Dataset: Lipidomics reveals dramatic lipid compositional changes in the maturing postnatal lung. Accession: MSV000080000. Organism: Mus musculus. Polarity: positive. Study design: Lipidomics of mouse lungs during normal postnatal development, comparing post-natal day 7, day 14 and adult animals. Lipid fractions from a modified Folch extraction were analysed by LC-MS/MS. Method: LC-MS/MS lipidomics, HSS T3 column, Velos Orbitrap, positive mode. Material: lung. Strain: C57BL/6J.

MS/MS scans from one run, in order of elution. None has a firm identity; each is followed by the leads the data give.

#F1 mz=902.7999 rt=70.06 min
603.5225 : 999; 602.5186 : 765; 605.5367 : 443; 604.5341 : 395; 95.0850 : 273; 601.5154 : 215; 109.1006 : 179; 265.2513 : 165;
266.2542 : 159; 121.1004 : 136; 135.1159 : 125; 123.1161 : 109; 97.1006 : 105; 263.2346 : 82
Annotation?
By mass alone: 135.1159 C10H15+, 123.1161 C9H15+, 121.1004 C9H13+, 109.1006 C8H13+, 97.1006 C7H13+, 95.0850 C7H11+. Formula: undetermined. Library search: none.

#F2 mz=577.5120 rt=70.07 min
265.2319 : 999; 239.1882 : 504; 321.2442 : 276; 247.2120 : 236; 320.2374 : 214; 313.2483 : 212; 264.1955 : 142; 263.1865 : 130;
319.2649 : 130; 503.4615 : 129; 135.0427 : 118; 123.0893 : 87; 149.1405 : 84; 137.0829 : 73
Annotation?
The ion is C37H69O4+. This scan alone may not settle the call.

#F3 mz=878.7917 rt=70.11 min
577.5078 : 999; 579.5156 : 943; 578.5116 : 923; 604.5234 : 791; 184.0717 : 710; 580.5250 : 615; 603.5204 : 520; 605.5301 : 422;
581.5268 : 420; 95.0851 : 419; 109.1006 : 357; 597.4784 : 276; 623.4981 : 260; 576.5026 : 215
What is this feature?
By mass alone: 109.1006 C8H13+, 95.0851 C7H11+. Formula: undetermined. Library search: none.

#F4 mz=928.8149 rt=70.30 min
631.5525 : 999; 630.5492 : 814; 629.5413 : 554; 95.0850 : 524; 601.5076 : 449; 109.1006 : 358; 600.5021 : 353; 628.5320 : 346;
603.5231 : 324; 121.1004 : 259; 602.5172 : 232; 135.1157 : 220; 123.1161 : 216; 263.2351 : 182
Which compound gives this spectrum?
Ion formula probably C59H108NO6+. What was isolated is the M+2 isotope of that ion.

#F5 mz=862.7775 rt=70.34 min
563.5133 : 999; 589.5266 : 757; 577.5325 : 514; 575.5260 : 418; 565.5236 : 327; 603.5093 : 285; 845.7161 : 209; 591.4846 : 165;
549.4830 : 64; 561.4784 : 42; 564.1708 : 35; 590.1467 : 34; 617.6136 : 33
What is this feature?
The ion is C54H104NO6+. This scan alone may not settle the call.

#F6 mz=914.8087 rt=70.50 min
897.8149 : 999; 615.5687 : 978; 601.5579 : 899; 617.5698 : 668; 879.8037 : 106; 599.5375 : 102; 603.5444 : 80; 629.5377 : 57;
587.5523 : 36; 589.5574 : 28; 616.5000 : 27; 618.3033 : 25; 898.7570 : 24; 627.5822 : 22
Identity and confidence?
Ion formula probably C58H108NO6+. Class: Glycerolipids.
Peaks: m/z 599.5375 C40H71O3+; m/z 615.5687 C41H75O3+; m/z 617.5698 C40H75NO3+•

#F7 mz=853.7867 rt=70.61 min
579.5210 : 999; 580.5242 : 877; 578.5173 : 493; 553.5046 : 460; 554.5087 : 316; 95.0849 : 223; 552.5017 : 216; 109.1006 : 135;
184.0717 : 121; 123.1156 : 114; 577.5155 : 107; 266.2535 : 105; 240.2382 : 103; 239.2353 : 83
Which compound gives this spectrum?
By mass alone: 123.1156 C9H15+, 109.1006 C8H13+, 95.0849 C7H11+. Formula: undetermined. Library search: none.

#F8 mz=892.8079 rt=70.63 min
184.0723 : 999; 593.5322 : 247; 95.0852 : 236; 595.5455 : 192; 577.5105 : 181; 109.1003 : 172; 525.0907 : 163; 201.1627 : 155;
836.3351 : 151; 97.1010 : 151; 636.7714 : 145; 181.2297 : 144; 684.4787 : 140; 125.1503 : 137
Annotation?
By mass alone: 109.1003 C8H13+, 97.1010 C7H13+, 95.0852 C7H11+. Formula: undetermined. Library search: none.

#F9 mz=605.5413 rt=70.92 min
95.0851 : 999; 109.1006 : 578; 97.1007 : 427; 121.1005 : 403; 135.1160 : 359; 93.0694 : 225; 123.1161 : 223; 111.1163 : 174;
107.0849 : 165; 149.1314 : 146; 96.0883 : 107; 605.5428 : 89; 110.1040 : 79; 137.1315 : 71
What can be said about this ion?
By mass alone: 149.1314 C11H17+, 137.1315 C10H17+, 135.1160 C10H15+, 123.1161 C9H15+, 121.1005 C9H13+, 111.1163 C8H15+, 109.1006 C8H13+, 107.0849 C8H11+, 97.1007 C7H13+, 95.0851 C7H11+, 93.0694 C7H9+. Tentative formulas, best first: C34H73N2O6+ (87% of fragment height). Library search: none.

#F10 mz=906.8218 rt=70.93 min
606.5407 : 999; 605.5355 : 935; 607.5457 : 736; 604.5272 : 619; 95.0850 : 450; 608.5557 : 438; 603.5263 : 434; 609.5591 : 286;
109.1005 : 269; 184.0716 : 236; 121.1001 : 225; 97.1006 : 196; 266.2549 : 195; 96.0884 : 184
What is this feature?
By mass alone: 121.1001 C9H13+, 109.1005 C8H13+, 97.1006 C7H13+, 95.0850 C7H11+. Formula: undetermined. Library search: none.

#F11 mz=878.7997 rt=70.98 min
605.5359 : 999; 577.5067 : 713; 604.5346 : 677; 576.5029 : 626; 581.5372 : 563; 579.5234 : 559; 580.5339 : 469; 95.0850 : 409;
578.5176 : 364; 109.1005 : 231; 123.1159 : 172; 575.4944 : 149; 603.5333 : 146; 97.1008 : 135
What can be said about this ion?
The ion is C55H106NO6+. What was isolated is the M+2 isotope of that ion.

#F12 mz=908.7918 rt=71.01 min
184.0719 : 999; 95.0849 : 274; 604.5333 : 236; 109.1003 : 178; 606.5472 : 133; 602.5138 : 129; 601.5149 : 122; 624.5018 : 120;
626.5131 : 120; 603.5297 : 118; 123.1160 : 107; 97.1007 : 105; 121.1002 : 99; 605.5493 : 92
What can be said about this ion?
By mass alone: 123.1160 C9H15+, 121.1002 C9H13+, 109.1003 C8H13+, 97.1007 C7H13+, 95.0849 C7H11+. Formula: undetermined. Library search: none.

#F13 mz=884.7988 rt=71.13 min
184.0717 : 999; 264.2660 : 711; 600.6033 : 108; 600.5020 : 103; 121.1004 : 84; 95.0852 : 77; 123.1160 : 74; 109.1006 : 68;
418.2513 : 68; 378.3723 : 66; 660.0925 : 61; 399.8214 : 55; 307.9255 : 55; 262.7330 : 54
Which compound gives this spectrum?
By mass alone: 123.1160 C9H15+, 121.1004 C9H13+, 109.1006 C8H13+, 95.0852 C7H11+. Formula: undetermined. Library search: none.

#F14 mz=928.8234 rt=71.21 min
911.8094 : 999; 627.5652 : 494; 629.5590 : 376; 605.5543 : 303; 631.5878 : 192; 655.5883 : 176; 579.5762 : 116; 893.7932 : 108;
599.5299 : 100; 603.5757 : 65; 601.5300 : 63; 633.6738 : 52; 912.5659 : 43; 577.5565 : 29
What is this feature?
The ion is C59H110NO6+.

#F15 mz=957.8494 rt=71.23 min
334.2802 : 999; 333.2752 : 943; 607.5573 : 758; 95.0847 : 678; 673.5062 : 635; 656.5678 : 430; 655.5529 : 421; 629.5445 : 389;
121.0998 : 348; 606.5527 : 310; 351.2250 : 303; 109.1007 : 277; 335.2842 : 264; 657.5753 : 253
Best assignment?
The ion is C60H113N2O6+. Another ion of the same compound would help confirm this.

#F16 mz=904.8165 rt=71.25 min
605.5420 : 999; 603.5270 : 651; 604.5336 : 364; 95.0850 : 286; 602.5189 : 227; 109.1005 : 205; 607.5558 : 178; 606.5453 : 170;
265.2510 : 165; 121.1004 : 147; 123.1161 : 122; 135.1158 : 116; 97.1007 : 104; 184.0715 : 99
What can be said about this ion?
By mass alone: 135.1158 C10H15+, 123.1161 C9H15+, 121.1004 C9H13+, 109.1005 C8H13+, 97.1007 C7H13+, 95.0850 C7H11+. Formula: undetermined. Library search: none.

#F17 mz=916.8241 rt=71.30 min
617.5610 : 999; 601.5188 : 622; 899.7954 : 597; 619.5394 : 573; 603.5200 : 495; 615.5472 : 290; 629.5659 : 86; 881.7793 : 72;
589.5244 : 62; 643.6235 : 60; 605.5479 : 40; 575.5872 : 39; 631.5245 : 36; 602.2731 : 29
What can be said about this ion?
The ion is C58H110NO6+.

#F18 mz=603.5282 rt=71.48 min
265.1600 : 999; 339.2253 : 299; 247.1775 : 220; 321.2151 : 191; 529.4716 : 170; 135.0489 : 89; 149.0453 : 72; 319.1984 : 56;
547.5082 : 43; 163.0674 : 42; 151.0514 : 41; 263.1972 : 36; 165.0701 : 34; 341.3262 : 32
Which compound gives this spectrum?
The ion is C39H71O4+. This scan alone may not settle the call.

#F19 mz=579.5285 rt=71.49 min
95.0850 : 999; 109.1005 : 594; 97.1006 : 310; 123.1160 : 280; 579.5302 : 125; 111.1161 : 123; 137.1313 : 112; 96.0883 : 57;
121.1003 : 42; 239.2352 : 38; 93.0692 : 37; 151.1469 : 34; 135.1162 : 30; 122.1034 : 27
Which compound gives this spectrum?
Ion formula probably C37H71O4+.
Peaks: m/z 95.0850 C7H11+; m/z 97.1006 C7H13+; m/z 109.1005 C8H13+; m/z 111.1161 C8H15+; m/z 121.1003 C9H13+; m/z 123.1160 C9H15+; m/z 137.1313 C10H17+; m/z 579.5302 precursor

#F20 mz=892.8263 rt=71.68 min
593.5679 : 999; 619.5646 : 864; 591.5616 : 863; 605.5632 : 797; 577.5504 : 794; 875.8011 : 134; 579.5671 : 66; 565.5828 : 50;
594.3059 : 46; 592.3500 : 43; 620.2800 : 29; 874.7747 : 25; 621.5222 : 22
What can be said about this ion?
The ion is C56H110NO6+. This scan alone may not settle the call.

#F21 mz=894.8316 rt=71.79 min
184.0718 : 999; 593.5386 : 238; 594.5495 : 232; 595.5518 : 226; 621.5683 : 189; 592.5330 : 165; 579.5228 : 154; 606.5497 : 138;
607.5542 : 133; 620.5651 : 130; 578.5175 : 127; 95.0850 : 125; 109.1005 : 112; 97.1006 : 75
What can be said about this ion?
By mass alone: 109.1005 C8H13+, 97.1006 C7H13+, 95.0850 C7H11+. Formula: undetermined. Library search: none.

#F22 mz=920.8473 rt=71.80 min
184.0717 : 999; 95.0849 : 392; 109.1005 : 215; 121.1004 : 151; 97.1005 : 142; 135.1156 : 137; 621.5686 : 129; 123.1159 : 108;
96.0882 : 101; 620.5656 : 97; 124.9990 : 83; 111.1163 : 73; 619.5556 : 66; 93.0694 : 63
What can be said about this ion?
By mass alone: 135.1156 C10H15+, 123.1159 C9H15+, 121.1004 C9H13+, 111.1163 C8H15+, 109.1005 C8H13+, 97.1005 C7H13+, 95.0849 C7H11+, 93.0694 C7H9+. Formula: undetermined. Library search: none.

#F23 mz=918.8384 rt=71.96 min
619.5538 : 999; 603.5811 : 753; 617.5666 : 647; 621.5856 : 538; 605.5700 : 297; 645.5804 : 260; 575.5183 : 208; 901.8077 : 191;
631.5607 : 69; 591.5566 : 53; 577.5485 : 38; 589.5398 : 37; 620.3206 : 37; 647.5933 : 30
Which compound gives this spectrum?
Ion formula probably C58H112NO6+.

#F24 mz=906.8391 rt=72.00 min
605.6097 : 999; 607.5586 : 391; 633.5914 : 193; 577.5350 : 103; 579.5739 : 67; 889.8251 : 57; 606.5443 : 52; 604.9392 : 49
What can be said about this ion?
The ion is C57H112NO6+. This scan alone may not settle the call.

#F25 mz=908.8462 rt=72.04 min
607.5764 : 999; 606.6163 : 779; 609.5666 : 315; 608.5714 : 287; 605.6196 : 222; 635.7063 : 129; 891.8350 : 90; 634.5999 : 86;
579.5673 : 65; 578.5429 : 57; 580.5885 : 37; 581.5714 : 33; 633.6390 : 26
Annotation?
The ion is C57H112NO6+. What was isolated is the M+2 isotope of that ion.

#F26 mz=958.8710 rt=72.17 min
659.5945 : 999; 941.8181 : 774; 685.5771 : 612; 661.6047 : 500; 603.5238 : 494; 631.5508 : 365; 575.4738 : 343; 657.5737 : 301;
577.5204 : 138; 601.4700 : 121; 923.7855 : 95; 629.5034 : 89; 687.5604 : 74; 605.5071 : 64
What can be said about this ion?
The ion is C61H116NO6+.

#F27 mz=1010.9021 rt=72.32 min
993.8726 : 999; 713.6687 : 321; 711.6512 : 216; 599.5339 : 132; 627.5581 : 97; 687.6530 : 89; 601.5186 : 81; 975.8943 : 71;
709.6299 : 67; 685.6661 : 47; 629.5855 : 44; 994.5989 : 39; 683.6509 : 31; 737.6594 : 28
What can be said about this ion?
Ion formula probably C65H120NO6+. This scan alone may not settle the call.

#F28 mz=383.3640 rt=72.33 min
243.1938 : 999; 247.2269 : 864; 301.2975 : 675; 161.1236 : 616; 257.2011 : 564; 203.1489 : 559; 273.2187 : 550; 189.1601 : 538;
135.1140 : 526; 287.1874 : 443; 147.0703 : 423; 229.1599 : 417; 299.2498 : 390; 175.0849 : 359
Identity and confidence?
The ion is C28H47+. This scan alone may not settle the call. Much of the strong signal is not assigned to this ion.

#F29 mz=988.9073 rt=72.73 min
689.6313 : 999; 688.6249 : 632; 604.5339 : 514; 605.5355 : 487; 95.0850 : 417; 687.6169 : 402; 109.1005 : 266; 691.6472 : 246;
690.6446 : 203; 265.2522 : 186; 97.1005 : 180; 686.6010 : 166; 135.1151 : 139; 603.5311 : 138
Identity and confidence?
The ion is C63H120NO6+. What was isolated is the M+2 isotope of that ion.
